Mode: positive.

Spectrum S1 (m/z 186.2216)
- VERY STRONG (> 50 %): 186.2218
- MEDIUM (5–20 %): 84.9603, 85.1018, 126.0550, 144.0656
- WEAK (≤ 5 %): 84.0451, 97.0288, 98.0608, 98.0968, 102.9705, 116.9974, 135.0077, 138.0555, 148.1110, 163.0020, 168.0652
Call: Composition C12H28N+; not identified further. Observed at 534 s.

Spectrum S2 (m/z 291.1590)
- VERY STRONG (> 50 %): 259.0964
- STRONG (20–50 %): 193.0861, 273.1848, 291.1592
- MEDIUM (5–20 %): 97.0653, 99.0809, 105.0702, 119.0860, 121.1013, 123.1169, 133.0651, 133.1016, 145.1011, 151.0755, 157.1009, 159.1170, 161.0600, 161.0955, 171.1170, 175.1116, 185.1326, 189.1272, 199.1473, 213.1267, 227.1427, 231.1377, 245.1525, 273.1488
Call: Composition C17H23O4+; not identified further. Observed at 533 s.

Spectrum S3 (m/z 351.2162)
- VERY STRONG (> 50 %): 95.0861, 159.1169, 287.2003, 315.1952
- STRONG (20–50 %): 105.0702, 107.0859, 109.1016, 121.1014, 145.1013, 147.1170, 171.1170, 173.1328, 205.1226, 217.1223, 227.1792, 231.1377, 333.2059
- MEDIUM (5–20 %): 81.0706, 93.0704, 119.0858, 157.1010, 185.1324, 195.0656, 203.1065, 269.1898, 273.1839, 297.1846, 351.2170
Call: Ion C20H31O5+, likely [M+H]+ of C20H30O5; structure open. Estimated probability 0.96. Observed at 527 s.
Assigned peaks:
81.0706 C6H9+
93.0704 C7H9+
95.0861 C7H11+
105.0702 C8H9+
107.0859 C8H11+
109.1016 C8H13+
119.0858 C9H11+
121.1014 C9H13+
145.1013 C11H13+
147.1170 C11H15+
157.1010 C12H13+
159.1169 C12H15+
171.1170 C13H15+
173.1328 C13H17+
185.1324 C14H17+
195.0656 C10H11O4+
203.1065 C13H15O2+
205.1226 C13H17O2+
217.1223 C14H17O2+
227.1792 C17H23+
231.1377 C15H19O2+
351.2170 C20H31O5+ (precursor)

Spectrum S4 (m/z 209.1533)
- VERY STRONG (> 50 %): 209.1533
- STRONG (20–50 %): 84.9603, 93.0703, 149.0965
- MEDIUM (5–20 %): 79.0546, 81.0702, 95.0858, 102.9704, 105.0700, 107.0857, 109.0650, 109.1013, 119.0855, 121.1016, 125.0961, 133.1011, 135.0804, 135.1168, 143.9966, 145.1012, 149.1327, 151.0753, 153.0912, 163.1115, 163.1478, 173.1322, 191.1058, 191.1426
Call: Composition C13H21O2+; not identified further. Estimated probability 1.00. Observed at 528 s.
Assigned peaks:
79.0546 C6H7+
81.0702 C6H9+
93.0703 C7H9+
95.0858 C7H11+
105.0700 C8H9+
107.0857 C8H11+
109.0650 C7H9O+
109.1013 C8H13+
119.0855 C9H11+ (C4H10O2 lost)
121.1016 C9H13+ (C4H8O2 lost)
125.0961 C8H13O+ (C5H8O lost)
133.1011 C10H13+ (C3H8O2 lost)
135.0804 C9H11O+ (C4H10O lost)
135.1168 C10H15+ (C3H6O2 lost)
145.1012 C11H13+ (C2H8O2 lost)
149.0965 C10H13O+ (C3H8O lost)
149.1327 C11H17+ (C2H4O2 lost)
151.0753 C9H11O2+ (C4H10 lost)
153.0912 C9H13O2+ (C4H8 lost)
163.1115 C11H15O+ (C2H6O lost)
163.1478 C12H19+ (CH2O2 lost)
173.1322 C13H17+ (2 H2O lost)
209.1533 C13H21O2+ (precursor)

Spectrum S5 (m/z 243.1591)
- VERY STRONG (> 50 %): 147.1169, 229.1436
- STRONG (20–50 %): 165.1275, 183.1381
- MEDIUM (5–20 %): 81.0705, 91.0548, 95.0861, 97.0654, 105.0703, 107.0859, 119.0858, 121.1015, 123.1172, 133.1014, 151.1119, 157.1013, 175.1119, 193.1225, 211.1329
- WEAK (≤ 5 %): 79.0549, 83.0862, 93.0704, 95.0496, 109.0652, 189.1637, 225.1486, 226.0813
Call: A weak lead: FA 12:2;O2 methyl ester, C13H22O4, [M+H]+. Estimated probability 0.55. Observed at 535 s.
Assigned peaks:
81.0705 C6H9+
91.0548 C7H7+
93.0704 C7H9+
95.0861 C7H11+
97.0654 C6H9O+
105.0703 C8H9+
107.0859 C8H11+
119.0858 C9H11+
121.1015 C9H13+
123.1172 C9H15+
133.1014 C10H13+
147.1169 C11H15+ (C2H8O4 lost)
151.1119 C10H15O+ (C3H8O3 lost)
157.1013 C12H13+ (CH10O4 lost)
165.1275 C11H17O+ (C2H6O3 lost)
175.1119 C12H15O+ (CH8O3 lost)
183.1381 C11H19O2+ (C2H4O2 lost)
193.1225 C12H17O2+ (CH6O2 lost)
211.1329 C12H19O3+ (CH4O lost)
229.1436 C12H21O4+ (CH2 lost)

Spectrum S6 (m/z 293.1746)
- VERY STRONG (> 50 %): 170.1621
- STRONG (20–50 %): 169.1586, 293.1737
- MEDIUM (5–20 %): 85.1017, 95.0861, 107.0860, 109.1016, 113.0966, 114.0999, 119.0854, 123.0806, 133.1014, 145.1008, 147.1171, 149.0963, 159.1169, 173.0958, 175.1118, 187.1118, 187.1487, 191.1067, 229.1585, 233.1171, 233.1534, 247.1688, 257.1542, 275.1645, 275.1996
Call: Composition C17H25O4+; not identified further. Observed at 532 s.

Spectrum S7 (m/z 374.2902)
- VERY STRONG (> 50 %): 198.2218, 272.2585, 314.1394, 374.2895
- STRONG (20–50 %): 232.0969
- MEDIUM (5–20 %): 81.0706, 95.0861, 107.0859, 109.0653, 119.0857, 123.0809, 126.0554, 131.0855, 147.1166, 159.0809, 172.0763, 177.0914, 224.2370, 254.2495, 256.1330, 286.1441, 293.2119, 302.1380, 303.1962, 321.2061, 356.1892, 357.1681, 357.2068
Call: Tentative composition C20H40NO5+. Estimated probability 0.85. Observed at 543 s.
Assigned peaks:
81.0706 C6H9+
95.0861 C7H11+
107.0859 C8H11+
109.0653 C7H9O+
119.0857 C9H11+
123.0809 C8H11O+
126.0554 C6H8NO2+
131.0855 C10H11+
147.1166 C11H15+
159.0809 C11H11O+
177.0914 C11H13O2+
198.2218 C13H28N+
254.2495 C16H32NO+
272.2585 C16H34NO2+
293.2119 C18H29O3+ (C2H11NO2 lost)
374.2895 C20H40NO5+ (precursor)

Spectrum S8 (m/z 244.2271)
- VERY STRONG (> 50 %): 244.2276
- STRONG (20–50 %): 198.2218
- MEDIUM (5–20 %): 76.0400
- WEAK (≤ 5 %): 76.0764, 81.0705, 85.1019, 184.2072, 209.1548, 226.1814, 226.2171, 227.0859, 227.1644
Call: Tentatively 2-(dodecylamino)acetic acid, CCCCCCCCCCCCNCC(=O)O or a related isomer (C14H29NO2, [M+H]+). Class: Carboxylic acids and derivatives. Estimated probability 0.61. Observed at 538 s.
Candidates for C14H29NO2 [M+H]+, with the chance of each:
2-(dodecylamino)acetic acid, CCCCCCCCCCCCNCC(=O)O, p=61%
other, p=39%
Assigned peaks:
76.0400 C2H6NO2+
76.0764 C3H10NO+
81.0705 C6H9+
85.1019 C6H13+
198.2218 C13H28N+ (CH2O2 lost)
226.2171 C14H28NO+ (H2O lost)
244.2276 C14H30NO2+ (precursor)

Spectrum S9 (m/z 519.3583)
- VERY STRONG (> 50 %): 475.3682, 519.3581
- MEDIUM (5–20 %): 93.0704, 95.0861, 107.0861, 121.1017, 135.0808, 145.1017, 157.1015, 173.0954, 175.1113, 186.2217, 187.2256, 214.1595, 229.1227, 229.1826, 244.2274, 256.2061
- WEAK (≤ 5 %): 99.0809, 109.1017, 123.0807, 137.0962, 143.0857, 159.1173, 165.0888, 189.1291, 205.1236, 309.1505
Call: Tentative composition C33H47N2O3+. Observed at 526 s.

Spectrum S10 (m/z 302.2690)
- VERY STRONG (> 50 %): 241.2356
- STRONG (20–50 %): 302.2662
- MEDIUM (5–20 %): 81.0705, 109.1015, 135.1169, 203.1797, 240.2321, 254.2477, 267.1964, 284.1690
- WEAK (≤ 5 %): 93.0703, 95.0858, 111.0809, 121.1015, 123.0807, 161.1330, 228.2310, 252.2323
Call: Tentative composition C17H36NO3+. Much of the strong signal is not assigned to this ion. Observed at 527 s.

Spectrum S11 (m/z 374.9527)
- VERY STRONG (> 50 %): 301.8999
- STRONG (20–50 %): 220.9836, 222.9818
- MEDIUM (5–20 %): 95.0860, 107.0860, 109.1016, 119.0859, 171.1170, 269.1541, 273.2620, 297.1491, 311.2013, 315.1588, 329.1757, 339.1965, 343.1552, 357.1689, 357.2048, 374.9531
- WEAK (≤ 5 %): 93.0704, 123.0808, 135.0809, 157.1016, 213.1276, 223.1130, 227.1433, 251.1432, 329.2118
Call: Small ions: 171.1170 C13H15+, 119.0859 C9H11+, 109.1016 C8H13+, 107.0860 C8H11+, 95.0860 C7H11+. Observed at 537 s.

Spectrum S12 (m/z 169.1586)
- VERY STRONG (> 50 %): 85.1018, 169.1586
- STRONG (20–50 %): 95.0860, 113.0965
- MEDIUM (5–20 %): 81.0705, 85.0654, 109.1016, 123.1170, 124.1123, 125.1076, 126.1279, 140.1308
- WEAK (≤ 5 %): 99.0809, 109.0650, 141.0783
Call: Ion C11H21O+, likely [M+H]+ of C11H20O; structure open. Estimated probability 0.84. Observed at 526 s.
Assigned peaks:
81.0705 C6H9+ (C5H12O lost)
85.0654 C5H9O+ (C6H12 lost)
85.1018 C6H13+ (C5H8O lost)
95.0860 C7H11+ (C4H10O lost)
109.1016 C8H13+ (C3H8O lost)
113.0965 C7H13O+ (C4H8 lost)
123.1170 C9H15+ (C2H6O lost)
169.1586 C11H21O+ (precursor)

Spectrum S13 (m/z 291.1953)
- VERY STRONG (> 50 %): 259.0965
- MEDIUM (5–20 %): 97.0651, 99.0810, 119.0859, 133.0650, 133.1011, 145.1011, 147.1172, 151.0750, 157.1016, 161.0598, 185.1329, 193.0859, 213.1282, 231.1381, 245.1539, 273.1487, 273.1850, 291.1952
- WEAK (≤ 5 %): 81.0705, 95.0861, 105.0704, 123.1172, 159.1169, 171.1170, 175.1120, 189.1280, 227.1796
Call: Composition C18H27O3+; not identified further. Much of the strong signal is not assigned to this ion. Observed at 533 s.

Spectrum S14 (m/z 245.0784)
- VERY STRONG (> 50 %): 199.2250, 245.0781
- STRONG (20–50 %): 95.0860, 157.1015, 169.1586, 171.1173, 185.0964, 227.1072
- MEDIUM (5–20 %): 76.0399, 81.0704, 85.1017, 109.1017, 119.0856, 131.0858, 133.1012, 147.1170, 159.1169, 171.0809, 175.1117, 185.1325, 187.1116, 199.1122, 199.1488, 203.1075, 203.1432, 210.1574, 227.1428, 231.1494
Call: Tentative composition C12H14NaO4+. A better scan would help confirm this. Observed at 535 s.

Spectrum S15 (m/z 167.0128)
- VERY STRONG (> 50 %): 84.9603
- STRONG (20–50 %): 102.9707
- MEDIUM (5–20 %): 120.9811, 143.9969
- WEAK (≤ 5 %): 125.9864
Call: Reads as inorganic or metal-containing ion. Estimated probability 0.80. Observed at 541 s.

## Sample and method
Source given for the study: environmental samples
Acquired on: Q Exactive
Preparation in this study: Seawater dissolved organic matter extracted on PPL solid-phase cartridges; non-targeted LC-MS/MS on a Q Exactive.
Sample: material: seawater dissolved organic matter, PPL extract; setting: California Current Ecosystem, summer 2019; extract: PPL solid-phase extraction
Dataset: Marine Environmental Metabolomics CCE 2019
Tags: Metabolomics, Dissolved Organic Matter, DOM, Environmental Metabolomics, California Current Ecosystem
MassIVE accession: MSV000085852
